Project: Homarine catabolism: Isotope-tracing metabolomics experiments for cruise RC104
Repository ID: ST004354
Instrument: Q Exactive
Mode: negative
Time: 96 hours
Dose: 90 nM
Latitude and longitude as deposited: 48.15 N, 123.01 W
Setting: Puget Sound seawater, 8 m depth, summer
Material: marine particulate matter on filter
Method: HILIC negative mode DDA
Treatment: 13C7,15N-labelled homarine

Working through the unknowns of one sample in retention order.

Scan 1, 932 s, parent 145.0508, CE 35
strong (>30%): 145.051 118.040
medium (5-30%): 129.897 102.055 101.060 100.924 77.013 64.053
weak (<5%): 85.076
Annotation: Composition C7H5N4-; not identified further. A better scan would help confirm this.

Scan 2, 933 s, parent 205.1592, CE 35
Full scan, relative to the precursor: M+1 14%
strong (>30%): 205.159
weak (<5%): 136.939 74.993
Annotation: Tentative composition C14H21O-. A better scan would help confirm this.

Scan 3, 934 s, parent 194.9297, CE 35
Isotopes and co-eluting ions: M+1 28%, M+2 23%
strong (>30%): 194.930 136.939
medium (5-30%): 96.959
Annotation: Likely inorganic or metal-containing ion.

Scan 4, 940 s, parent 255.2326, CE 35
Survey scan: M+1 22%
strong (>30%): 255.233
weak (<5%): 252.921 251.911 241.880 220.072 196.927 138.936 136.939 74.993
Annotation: C16H31O2-; most likely C16H32O2 as [M-H]-. No structure assigned.

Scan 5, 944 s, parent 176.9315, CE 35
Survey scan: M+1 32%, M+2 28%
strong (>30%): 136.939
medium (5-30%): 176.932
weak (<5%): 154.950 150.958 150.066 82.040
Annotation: Likely inorganic or metal-containing ion.

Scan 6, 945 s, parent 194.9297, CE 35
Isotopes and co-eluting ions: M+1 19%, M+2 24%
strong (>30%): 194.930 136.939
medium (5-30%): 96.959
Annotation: Likely inorganic or metal-containing ion.

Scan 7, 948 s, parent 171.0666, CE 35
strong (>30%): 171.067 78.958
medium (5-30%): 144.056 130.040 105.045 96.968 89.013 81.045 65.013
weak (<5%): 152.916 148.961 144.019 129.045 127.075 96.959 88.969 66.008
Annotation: Tentative composition C9H7N4-. The call may need more than this one scan.

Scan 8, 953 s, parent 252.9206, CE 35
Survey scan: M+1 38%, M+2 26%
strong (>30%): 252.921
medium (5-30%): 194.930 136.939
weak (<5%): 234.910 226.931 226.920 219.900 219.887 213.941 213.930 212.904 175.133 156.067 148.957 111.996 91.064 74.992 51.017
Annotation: Likely inorganic or metal-containing ion.
